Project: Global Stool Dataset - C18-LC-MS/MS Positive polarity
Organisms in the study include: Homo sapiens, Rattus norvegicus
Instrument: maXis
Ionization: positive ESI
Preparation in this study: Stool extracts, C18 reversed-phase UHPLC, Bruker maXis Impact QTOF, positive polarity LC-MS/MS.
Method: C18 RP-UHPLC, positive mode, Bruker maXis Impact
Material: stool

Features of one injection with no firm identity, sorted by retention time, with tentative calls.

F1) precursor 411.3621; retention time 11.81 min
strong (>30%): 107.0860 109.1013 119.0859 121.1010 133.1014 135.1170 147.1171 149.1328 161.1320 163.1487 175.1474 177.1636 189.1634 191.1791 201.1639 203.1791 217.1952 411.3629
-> Ion C29H47O+, likely [M+H]+ of C29H46O; structure open. Likely class: Prenol lipids. Estimated probability 0.84.
Fragment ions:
  107.0860: C8H11+
  109.1013: C8H13+
  119.0859: C9H11+
  121.1010: C9H13+
  133.1014: C10H13+
  135.1170: C10H15+
  147.1171: C11H15+
  149.1328: C11H17+
  161.1320: C12H17+
  163.1487: C12H19+
  175.1474: C13H19+
  177.1636: C13H21+
  189.1634: C14H21+
  191.1791: C14H23+
  201.1639: C15H21+
  203.1791: C15H23+
  217.1952: C16H25+
  411.3629: C29H47O+ precursor
Ranked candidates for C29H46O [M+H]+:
  CC1(C)CCC2CCC3(C)C(=CCC4C5(C)CCC(=O)C(C)(C)C5CCC43C)C2C1: 29%
  CC1CCC2(C)CCC3(C)C(=CCC4C5(C)CCC(=O)C(C)C5CCC43C)C2C1C: 3%
  none of these: 68%

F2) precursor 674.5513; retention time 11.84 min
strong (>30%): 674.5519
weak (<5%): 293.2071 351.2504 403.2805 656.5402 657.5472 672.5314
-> Reads as inorganic or metal-containing ion. Estimated probability 0.80.

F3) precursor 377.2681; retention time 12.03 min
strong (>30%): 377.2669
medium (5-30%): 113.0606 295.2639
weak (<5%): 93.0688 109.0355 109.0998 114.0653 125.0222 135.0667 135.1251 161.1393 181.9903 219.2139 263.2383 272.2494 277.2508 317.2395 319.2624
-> Best ion formula, uncertain: C21H38NaO4+. This spectrum alone may not be enough to confirm it. Estimated probability 0.54.
Fragment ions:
  113.0606: C6H9O2+
  135.0667: C5H11O4+
  219.2139: C16H27+
  377.2669: C21H38NaO4+ precursor

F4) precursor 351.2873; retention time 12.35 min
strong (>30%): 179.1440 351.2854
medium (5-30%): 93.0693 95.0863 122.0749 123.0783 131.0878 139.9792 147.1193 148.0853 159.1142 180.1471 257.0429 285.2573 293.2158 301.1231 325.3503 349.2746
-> Best ion formula, uncertain: C20H40NaO3+. Another ion of the same compound would help confirm this.

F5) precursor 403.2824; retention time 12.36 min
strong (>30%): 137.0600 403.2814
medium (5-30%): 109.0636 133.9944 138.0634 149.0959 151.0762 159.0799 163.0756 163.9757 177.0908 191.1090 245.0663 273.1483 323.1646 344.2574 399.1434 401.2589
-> Formula candidates: C20H39N2O6+, score 0.14.

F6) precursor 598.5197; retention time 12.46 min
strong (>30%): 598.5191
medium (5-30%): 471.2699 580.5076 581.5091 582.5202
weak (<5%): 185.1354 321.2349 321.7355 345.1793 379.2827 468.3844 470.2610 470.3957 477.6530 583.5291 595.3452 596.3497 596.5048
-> Formula candidates: C34H68N3O5+, score 0.14. Precursor loses H2O to 580.5076.

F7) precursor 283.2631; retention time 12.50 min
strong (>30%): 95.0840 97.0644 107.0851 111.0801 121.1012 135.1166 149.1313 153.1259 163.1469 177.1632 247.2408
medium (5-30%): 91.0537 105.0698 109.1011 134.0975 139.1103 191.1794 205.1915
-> The ion is C18H35O2+. This scan alone may not settle the call. Estimated probability 0.91.
Fragment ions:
  91.0537: C7H7+
  97.0644: C6H9O+
  105.0698: C8H9+
  107.0851: C8H11+
  109.1011: C8H13+
  111.0801: C7H11O+
  121.1012: C9H13+
  135.1166: C10H15+
  149.1313: C11H17+
  247.2408: C18H31+ loss of 2 H2O

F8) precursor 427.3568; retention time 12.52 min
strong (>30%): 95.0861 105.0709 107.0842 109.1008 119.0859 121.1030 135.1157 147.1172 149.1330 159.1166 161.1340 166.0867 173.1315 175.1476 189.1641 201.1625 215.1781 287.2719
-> Best ion formula, uncertain: C29H47O2+. Estimated probability 0.57.
Fragment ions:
  95.0861: C7H11+
  105.0709: C8H9+
  107.0842: C8H11+
  109.1008: C8H13+
  119.0859: C9H11+
  121.1030: C9H13+
  135.1157: C10H15+
  147.1172: C11H15+
  149.1330: C11H17+
  159.1166: C12H15+
  161.1340: C12H17+
  173.1315: C13H17+
  175.1476: C13H19+
  189.1641: C14H21+
  201.1625: C15H21+
  215.1781: C16H23+
  287.2719: C21H35+

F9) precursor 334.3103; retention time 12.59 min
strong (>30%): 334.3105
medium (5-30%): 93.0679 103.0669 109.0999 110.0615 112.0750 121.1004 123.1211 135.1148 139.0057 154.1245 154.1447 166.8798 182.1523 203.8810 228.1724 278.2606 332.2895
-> Best ion formula, uncertain: C22H40NO+. This scan alone may not settle the call.

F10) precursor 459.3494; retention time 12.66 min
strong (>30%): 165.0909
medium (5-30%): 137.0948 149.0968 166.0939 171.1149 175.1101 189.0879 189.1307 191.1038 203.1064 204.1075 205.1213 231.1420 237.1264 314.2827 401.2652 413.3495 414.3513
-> Best ion formula, uncertain: C29H47O4+. Estimated probability 0.57.
Fragment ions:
  149.0968: C10H13O+
  165.0909: C10H13O2+
  203.1064: C13H15O2+
  205.1213: C13H17O2+
  237.1264: C17H17O+

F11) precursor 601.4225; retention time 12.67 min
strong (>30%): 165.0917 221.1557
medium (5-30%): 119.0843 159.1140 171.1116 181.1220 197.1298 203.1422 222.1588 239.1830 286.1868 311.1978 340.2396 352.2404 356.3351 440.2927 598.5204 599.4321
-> Best ion formula, uncertain: C40H57O4+. This scan alone may not settle the call. Estimated probability 0.72.
Fragment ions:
  119.0843: C9H11+
  165.0917: C10H13O2+
  181.1220: C11H17O2+
  203.1422: C14H19O+
  221.1557: C14H21O2+
  239.1830: C18H23+

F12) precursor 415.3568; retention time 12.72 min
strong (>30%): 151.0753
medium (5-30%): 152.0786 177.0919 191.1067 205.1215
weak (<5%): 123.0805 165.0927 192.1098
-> Best ion formula, uncertain: C28H47O2+. Likely class: Prenol lipids. Estimated probability 0.87.
Fragment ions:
  123.0805: C8H11O+
  151.0753: C9H11O2+
  177.0919: C11H13O2+
  191.1067: C12H15O2+
  205.1215: C13H17O2+
Ranked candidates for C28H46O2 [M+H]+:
  CC(C)=CCCC(C)CCCC(C)CCCC1(C)CCc2cc(O)c(C)c(C)c2O1: 28%
  CC(C)=CCCC(C)CCCC(C)CCCC1(C)CCc2c(C)c(O)cc(C)c2O1: 13%
  none of these: 59%

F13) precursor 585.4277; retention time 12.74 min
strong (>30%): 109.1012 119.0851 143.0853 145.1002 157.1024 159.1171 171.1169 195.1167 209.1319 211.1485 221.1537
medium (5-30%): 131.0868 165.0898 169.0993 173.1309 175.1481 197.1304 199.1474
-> Ion C40H57O3+, likely [M+H]+ of C40H56O3; structure open. Likely class: Prenol lipids. Estimated probability 0.79.
Fragment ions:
  109.1012: C8H13+
  119.0851: C9H11+
  131.0868: C10H11+
  143.0853: C11H11+
  145.1002: C11H13+
  157.1024: C12H13+
  159.1171: C12H15+
  165.0898: C10H13O2+
  171.1169: C13H15+
  175.1481: C13H19+
  195.1167: C15H15+
  199.1474: C15H19+
  209.1319: C16H17+
  211.1485: C16H19+
  221.1537: C14H21O2+
Ranked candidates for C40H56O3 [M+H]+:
  Antheraxanthin, CC(C=CC=C(C)C=CC1=C(C)CC(O)CC1(C)C)=CC=CC=C(C)C=CC=C(C)C=CC12OC1(C)CC(O)CC2(C)C: 24%
  capsanthin, CC(C=CC=C(C)C=CC(=O)C1(C)CC(O)CC1(C)C)=CC=CC=C(C)C=CC=C(C)C=CC1=C(C)CC(O)CC1(C)C: 21%
  CC(=O)CCCC(C)(C)C(=O)C=CC(C)=CC=CC(C)=CC=CC=C(C)C=CC=C(C)C=CC12OC1(C)CCCC2(C)C: 4%
  none of these: 51%

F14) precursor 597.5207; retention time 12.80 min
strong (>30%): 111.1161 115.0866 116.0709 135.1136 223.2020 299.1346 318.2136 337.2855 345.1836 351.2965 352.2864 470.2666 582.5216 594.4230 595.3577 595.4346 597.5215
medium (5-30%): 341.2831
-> Best ion formula, uncertain: C35H69N2O5+. This scan alone may not settle the call.

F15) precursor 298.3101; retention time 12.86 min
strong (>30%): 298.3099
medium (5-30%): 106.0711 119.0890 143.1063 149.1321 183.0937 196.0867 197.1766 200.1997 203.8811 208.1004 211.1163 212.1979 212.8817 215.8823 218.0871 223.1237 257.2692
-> Best ion formula, uncertain: C19H40NO+. This scan alone may not settle the call.

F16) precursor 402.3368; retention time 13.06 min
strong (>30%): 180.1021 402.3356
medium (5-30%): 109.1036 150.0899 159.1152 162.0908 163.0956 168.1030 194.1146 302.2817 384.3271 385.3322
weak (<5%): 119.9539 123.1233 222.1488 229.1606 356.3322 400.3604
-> Best ion formula, uncertain: C26H44NO2+. This scan alone may not settle the call.

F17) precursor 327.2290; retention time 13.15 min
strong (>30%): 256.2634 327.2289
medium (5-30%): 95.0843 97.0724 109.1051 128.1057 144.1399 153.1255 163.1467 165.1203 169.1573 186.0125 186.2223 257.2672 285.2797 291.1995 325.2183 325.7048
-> No annotation.

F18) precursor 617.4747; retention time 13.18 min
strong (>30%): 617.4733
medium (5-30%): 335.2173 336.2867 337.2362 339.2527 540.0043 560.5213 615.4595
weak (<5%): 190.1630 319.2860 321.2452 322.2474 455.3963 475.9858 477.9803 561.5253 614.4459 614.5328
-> Best ion formula, uncertain: C36H66NaO6+. This scan alone may not settle the call.

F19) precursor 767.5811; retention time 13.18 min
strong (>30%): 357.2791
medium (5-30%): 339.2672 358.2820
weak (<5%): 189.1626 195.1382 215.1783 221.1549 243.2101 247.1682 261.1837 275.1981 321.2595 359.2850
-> Tentatively CC(CCC(=O)OC1CCC2(C)C(CCC3C2CC(O)C2(C)C(C(C)CCC(=O)O)CCC32)C1)C1CCC2C3CCC4CC(O)CCC4(C)C3CC(O)C12C or a related isomer (C48H78O7, [M+H]+). Likely class: Steroids and steroid derivatives. Estimated probability 0.52.
Fragment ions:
  339.2672: C24H35O+
  357.2791: C24H37O2+
Ranked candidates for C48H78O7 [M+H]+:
  CC(CCC(=O)OC1CCC2(C)C(C1)CC(O)C1C2CCC2(C)C(C(C)CCC(=O)O)CCC12)C1CCC2C3C(O)CC4CC(O)CCC4(C)C3CCC12C: 12%
  CC(CCC(=O)OC1CCC2(C)C(CCC3C2CC(O)C2(C)C(C(C)CCC(=O)O)CCC32)C1)C1CCC2C3CCC4CC(O)CCC4(C)C3CC(O)C12C: 8%
  CC(CCC(=O)O)C1CCC2C3C(O)CC4CC(OC(=O)CCC(C)C5CCC6C7CCC8CC(O)CCC8(C)C7CC(O)C56C)CCC4(C)C3CCC12C: 3%
  CC(CCC(=O)OC1CCC2(C)C(C1)CC(O)C1C2CCC2(C)C(C(C)CCC(=O)O)CCC12)C1CCC2C3CC(O)C4CC(O)CCC4(C)C3CCC12C: 3%
  CC(CCC(=O)OC1CC2CC(O)CCC2(C)C2CCC3(C)C(C(C)CCC(=O)O)CCC3C12)C1CCC2C3C(O)CC4CC(O)CCC4(C)C3CCC12C: 3%
  none of these: 71%

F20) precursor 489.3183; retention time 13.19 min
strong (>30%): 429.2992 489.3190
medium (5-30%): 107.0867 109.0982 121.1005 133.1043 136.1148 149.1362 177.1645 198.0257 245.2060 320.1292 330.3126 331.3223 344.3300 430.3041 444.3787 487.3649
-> Precursor loses C2H4O2 to 429.2992. By mass alone: 107.0867 C8H11+.

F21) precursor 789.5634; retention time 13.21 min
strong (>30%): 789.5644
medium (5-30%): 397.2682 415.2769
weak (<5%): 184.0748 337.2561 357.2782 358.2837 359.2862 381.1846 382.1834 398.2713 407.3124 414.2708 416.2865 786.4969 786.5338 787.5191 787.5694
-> Best ion formula, uncertain: C48H78NaO7+. This scan alone may not settle the call.

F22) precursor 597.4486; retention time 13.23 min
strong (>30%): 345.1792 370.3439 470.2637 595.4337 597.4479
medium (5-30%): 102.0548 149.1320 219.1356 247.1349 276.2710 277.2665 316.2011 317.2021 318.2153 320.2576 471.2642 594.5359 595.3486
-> By mass alone: 102.0548 C4H8NO2+.

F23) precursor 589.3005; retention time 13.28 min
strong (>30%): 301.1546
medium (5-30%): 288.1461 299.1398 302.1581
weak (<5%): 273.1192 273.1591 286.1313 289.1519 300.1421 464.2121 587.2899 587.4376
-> Tentatively CCC1=C(C)C(=O)NC1=Cc1[nH]c(Cc2[nH]c(CC3=NC(=O)C(C)=C3CC)c(CCC(=O)O)c2C)c(C)c1CCC(=O)O or a related isomer (C33H40N4O6, [M+H]+). Likely class: Tetrapyrroles and derivatives. Estimated probability 0.50.
Fragment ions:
  288.1461: C13H22NO6+
  299.1398: C17H19N2O3+
Ranked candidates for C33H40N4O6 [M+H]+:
  CCC1=C(C)C(=Cc2[nH]c(Cc3[nH]c(C=C4NC(=O)C(CC)=C4C)c(C)c3CCC(=O)O)c(CCC(=O)O)c2C)NC1=O: 25%
  CCC1=C(C)C(=Cc2[nH]c(Cc3[nH]c(C=C4NC(=O)C(C)=C4CC)c(C)c3CCC(=O)O)c(CCC(=O)O)c2C)NC1=O: 20%
  CCC1=C(C)C(=O)N=C1Cc1[nH]c(Cc2[nH]c(CC3=NC(=O)C(C)=C3CC)c(C)c2CCC(=O)O)c(CCC(=O)O)c1C: 6%
  CCC1=C(C)C(=O)NC1=Cc1[nH]c(Cc2[nH]c(CC3=NC(=O)C(C)=C3CC)c(CCC(=O)O)c2C)c(C)c1CCC(=O)O: 4%
  none of these: 45%

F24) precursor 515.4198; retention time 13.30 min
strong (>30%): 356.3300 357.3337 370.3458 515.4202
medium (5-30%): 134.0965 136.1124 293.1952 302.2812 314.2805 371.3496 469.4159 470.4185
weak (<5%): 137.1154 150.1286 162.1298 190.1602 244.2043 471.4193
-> Formula candidates: C27H55N4O5+, score 0.21; C32H55N2O3+, score 0.18.

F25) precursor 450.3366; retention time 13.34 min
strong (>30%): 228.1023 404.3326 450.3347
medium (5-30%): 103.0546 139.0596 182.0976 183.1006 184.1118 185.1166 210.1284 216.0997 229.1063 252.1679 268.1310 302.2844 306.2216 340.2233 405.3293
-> Formula candidates: C25H44N3O4+, score 0.39. Precursor loses CH2O2 to 404.3326.
